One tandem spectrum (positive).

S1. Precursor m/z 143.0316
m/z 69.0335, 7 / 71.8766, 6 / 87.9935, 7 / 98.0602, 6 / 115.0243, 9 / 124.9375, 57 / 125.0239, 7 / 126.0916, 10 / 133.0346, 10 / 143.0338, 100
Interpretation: C6H7O4+; most likely C6H6O4 as [M+H]+. No structure assigned. RT 0.3 min.

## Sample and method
Organism: Mus musculus
Instrument: Q Exactive
Preparation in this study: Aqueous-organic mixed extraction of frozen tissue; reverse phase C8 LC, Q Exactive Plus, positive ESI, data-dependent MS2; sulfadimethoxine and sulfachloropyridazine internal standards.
Run details: treatment: uninfected control; setting: 5 cm from anus; material: large intestine tissue; time: 89 days post infection; health: healthy; method: reverse phase C8, positive ESI, Q Exactive Plus, ddMS2
Title: Mice GIMap Large-Intestine Positive
